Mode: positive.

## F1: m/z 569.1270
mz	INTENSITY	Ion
81.034	11	C5H5O+
99.042	13	C3H8NaO2+
112.052	15
118.950	13
127.051	13
127.089	7
149.035	15
156.077	9
162.064	7
174.055	9	C10H8NO2+
184.145	8	C9H18N3O+
187.108	9
200.990	21
202.003	14
207.081	10
221.012	11
229.054	9
240.135	10
247.070	100
248.073	18
249.086	9
258.120	9
267.117	11
327.091	7
339.216	12
345.041	8
345.277	9
346.053	12
402.072	11
411.255	9
425.026	10
425.072	8
428.176	8
443.086	9
455.189	8
463.168	9
What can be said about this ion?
Tentative composition C20H27N4NaO12P+. It comes off at 2.8 min.
Chance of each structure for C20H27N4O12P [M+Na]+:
  Cc1cn(C2CC(O)C(COP(=O)(O)OC3CC(n4cc(C)c(=O)[nH]c4=O)OC3CO)O2)c(=O)[nH]c1=O, p=19%
  Cc1cn(C2CC(O)C(COP(=O)(O)OCC3OC(n4cc(C)c(=O)[nH]c4=O)CC3O)O2)c(=O)[nH]c1=O, p=15%
  not listed, p=66%

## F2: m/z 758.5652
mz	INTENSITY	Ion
86.100	13
95.086	16	C7H11+
99.083	19
146.982	14
152.146	14
157.123	73	C9H17O2+
173.162	14
183.786	20
184.073	100	C5H15NO4P+
185.077	15
216.174	17	C15H22N+
251.164	17	C15H23O3+
285.231	17
288.267	17	C20H34N+
331.249	13	C18H35O5+
343.230	13
361.342	16
368.126	16
396.835	19
433.726	12
553.382	13	C28H58O8P+
588.531	16
589.482	15	C37H65O5+ (C5H16NO3P lost)
597.487	12
618.539	14
619.488	12
621.543	13	C39H73O5+ (C3H8NO3P lost)
638.819	13
645.549	14	C41H73O5+ (CH8NO3P lost)
661.618	21
662.627	18
702.638	15
740.450	16
743.499	12
756.578	13
757.000	16
Which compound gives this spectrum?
A weak lead: PC 34:2, C42H80NO8P, [M+H]+. It comes off at 11.0 min.

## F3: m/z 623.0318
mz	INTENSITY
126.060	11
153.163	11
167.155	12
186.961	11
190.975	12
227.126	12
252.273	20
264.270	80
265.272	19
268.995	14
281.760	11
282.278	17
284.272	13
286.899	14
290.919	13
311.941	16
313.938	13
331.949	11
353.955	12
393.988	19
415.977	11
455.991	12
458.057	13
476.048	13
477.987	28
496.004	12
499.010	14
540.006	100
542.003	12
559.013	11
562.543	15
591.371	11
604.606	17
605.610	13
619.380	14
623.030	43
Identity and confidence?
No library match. No formula scored well. Losses from the precursor: CH2O2 + H2O to 559.013. Small ions: 167.155 C10H19N2+, 153.163 C11H21+. It comes off at 9.3 min.

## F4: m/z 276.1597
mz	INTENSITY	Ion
77.942	8
91.059	6
101.863	8
105.070	6	C8H9+ (C8H13NO3 lost)
107.086	6	C8H11+ (C8H11NO3 lost)
118.067	6
121.040	6
132.053	10
133.052	6
134.101	6
143.074	6
146.062	26
147.069	17
149.022	5
154.070	8
156.075	6
174.930	5
175.063	100
176.065	10
177.069	8
178.078	5
188.070	33	C11H10NO2+ (C5H12O lost)
189.079	5
199.065	7
200.072	14
201.980	6
202.087	31	C12H12NO2+ (C4H10O lost)
204.099	8
214.087	7	C13H12NO2+ (C3H10O lost)
233.140	6
244.104	7
257.115	7
258.143	7
274.186	14
274.280	10
276.159	7	precursor
Best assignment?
Ion C16H22NO3+, likely [M+H]+ of C16H21NO3; structure open. It comes off at 10.0 min.

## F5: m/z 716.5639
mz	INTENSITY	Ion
81.070	6	C6H9+
86.044	7
109.105	6
120.968	6
149.138	11
184.076	11	C12H10NO+
211.212	7
229.139	8
242.287	6
247.243	13	C18H31+
252.267	27	C17H34N+
254.245	8
264.217	10	C13H30NO4+
264.268	100	C18H34N+
265.275	18
272.259	13	C16H34NO2+
283.287	6
506.489	18	C33H64NO2+
507.496	18	C37H63+
508.493	9
518.493	34	C34H64NO2+ (C6H14O7 lost)
518.553	6
519.496	25	C38H63+ (C2H15NO9 lost)
520.504	16
521.506	12	C38H65+ (C2H13NO9 lost)
536.500	28	C34H66NO3+ (C6H12O6 lost)
536.566	6
537.505	10
538.507	11
575.501	15	C37H67O4+ (C3H11NO5 lost)
576.510	11
577.519	25	C37H69O4+ (C3H9NO5 lost)
578.444	6
698.551	22	C40H76NO8+ (H2O lost)
699.558	9
712.495	8
Identity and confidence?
Ion C40H78NO9+, likely [M+H]+ of C40H77NO9; structure open. Likely class: Sphingolipids. It comes off at 10.6 min.

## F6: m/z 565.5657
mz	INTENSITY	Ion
76.051	3
97.103	2
102.090	3
137.133	2
138.003	3
198.803	3
207.893	2
263.259	2
264.269	14	C18H34N+
265.271	3
281.295	22	C18H37N2+
282.279	100	C18H36NO+
283.282	21
284.285	3
288.865	2
296.291	2
299.307	22	C18H39N2O+
300.309	8
302.299	2
309.326	20	C20H41N2+
310.076	2
310.310	98	C20H40NO+
311.313	25
312.326	4
327.335	30	C20H43N2O+
328.341	3
329.342	2
338.342	3
349.263	2
400.121	2
437.198	2
547.553	2
563.371	2
565.561	7	precursor
Annotation?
[M+H]+ of C36H72N2O2; probably N-[2-(hexadecanoylamino)ethyl]octadecanamide, CCCCCCCCCCCCCCCCCC(=O)NCCNC(=O)CCCCCCCCCCCCCCC or a near isomer. It comes off at 10.3 min.
Chance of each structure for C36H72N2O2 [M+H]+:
  N-[2-(hexadecanoylamino)ethyl]octadecanamide, CCCCCCCCCCCCCCCCCC(=O)NCCNC(=O)CCCCCCCCCCCCCCC, p=72%
  not listed, p=28%

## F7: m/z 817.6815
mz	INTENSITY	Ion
118.117	10
120.082	9
176.047	9	C6H11NO3P+
181.943	10
184.074	100	C5H15NO4P+
185.078	19
185.101	10
186.076	12
236.879	8
250.075	9
256.182	9
272.902	9
303.074	7
340.301	8	C24H38N+
370.346	13	C26H44N+
456.209	9
456.400	8
482.996	7
487.286	7
488.274	9
537.755	9
546.349	8
579.569	9	C38H75O3+
616.727	10
634.602	7
634.652	13	C42H84NO2+ (C4H10NO5P lost)
658.177	8
675.662	8
676.695	9	C45H90NO2+ (CH4NO5P lost)
690.207	9
724.270	11
726.439	7
750.547	8
758.114	8
783.528	9
815.130	8
Identity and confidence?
A weak lead: PC O-38:2, C46H90NO7P, [M+NH4]+. It comes off at 7.4 min.

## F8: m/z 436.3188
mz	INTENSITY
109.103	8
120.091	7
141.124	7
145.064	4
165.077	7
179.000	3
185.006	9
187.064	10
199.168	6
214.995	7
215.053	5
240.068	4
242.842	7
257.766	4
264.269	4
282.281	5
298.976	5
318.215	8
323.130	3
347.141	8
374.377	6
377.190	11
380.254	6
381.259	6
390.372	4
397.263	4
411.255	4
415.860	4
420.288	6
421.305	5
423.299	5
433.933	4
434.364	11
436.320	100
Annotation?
Tentative composition C22H47NO5P+. It comes off at 10.2 min.

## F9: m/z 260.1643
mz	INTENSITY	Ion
78.045	10
94.061	8
104.049	5	C7H6N+ (C9H16O2 lost)
107.068	6
107.960	6
119.076	9
128.050	8	C9H6N+ (C7H16O2 lost)
133.050	6
146.061	50	C9H8NO+ (C7H14O lost)
146.179	7
147.069	36
160.079	7
161.043	6
162.064	5
169.085	6
172.077	9	C11H10NO+ (C5H12O lost)
174.059	10
175.064	100
175.104	5
176.067	23
177.072	7
183.089	7
184.096	6
186.055	12
186.076	5
186.095	6
186.793	8
187.900	5
188.073	31
189.073	12
201.111	7
202.084	6
207.052	5
246.127	5
258.152	5
260.163	52	precursor
What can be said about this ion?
Ion C16H22NO2+, likely [M+H]+ of C16H21NO2; structure open. A better scan would help confirm this. It comes off at 9.1 min.
Chance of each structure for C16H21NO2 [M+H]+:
  2-heptyl-3-hydroxy-4(1H)-Quinolone, CCCCCCCc1nc2ccccc2c(O)c1O, p=32%
  not listed, p=68%

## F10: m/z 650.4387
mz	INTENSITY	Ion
86.098	7
93.102	6
124.998	14
133.085	8
179.226	8
184.073	100	C5H15NO4P+
185.080	16	C9H13O4+
186.076	7
187.067	10
194.128	8
207.103	7	C12H15O3+
222.006	7
282.144	6	C11H25NO5P+
284.288	6
313.298	7
318.218	7	C16H33NO3P+
319.265	6	C21H35O2+
321.239	23
321.828	6
322.249	8	C16H37NO3P+
323.102	9	C16H20O5P+
324.228	7	C15H35NO4P+
351.719	9
353.096	7
358.371	7	C22H48NO2+
373.232	6	C16H38O7P+
396.131	8
485.576	6
504.907	12
516.257	6
528.223	6
537.105	6
547.343	9
548.535	7
607.583	6
647.435	6
Annotation?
Ion C33H65NO9P+, likely [M+H]+ of C33H64NO9P; structure open. Likely class: Glycerophospholipids. It comes off at 7.8 min.

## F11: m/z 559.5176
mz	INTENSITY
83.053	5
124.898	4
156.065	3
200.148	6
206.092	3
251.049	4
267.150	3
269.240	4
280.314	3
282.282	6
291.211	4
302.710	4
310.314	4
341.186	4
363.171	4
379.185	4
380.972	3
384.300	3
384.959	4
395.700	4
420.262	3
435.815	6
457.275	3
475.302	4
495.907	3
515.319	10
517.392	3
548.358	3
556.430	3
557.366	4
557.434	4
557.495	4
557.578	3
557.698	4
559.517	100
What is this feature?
Tentative composition C34H68N2NaO2+. This ion alone may not settle the call. It comes off at 10.5 min.

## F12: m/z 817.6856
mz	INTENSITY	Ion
87.045	15	C4H7O2+
104.106	13	C5H14NO+
184.074	100	C5H15NO4P+
184.105	9
185.082	7	C9H13O4+
186.109	7
194.078	10
232.824	8
268.943	7
294.835	6
309.240	10
339.282	8
343.208	6
384.838	6
386.931	11
485.226	8
486.163	8
513.182	8
516.298	8
517.215	11
548.312	9
559.319	6
578.545	7
613.827	6
629.753	7
643.990	8
673.601	7
674.633	7
675.578	9
675.615	8
676.685	7
681.134	10
731.037	6
786.195	10
804.555	8
815.506	9
What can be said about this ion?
Tentative composition C46H94N2O7P+. A better scan would help confirm this. It comes off at 7.2 min.

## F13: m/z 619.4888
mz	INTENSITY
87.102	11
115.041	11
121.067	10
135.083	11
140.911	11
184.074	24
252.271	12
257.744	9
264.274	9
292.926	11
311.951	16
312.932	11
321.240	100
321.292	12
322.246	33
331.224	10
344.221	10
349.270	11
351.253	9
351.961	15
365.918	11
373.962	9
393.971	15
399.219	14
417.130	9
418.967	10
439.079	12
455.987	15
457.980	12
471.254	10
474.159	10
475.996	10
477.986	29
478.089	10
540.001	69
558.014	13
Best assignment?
Tentative composition C36H68NaO6+. A better scan would help confirm this. Much of the strong signal is not assigned to this ion. It comes off at 7.8 min.

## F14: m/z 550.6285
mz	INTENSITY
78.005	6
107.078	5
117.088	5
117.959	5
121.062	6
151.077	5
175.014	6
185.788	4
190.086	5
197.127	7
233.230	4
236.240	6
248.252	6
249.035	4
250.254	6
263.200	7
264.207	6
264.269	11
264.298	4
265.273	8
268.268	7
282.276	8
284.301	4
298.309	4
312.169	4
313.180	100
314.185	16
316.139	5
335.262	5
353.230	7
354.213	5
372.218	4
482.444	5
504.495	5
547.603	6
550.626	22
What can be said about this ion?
Tentative composition C38H80N+. Much of the strong signal is not assigned to this ion. It comes off at 11.0 min.

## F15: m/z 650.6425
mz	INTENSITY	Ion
107.084	8
114.065	7
115.084	6
175.111	6	C12H15O+
183.017	8
184.091	6
192.142	7
208.889	7
211.205	6	C14H27O+
250.251	8	C17H32N+
252.265	14
260.172	7
264.268	100	C18H34N+
265.116	7
265.271	31
266.275	8
274.174	9
283.286	12
292.301	11	C20H38N+
305.105	6
310.314	6
325.282	7
335.179	8
337.282	8
353.260	9
374.147	6
421.041	8
437.194	9
441.360	8
629.184	9
633.625	7
636.676	9
647.419	6
647.597	8
648.388	14
648.621	7
Which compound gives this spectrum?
Likely the lipid Cer 42:1;O2 (C42H83NO3, [M+H]+). It comes off at 9.4 min.

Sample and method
Species named by the depositors: Homo sapiens
Acquired on: maXis
Preparation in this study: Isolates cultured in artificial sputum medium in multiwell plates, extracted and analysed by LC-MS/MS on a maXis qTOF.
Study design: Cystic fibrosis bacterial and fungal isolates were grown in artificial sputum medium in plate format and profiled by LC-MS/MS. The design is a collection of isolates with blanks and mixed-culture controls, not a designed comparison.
Medium: artificial sputum medium
Material: culture
Project: CF Strains ASM Media
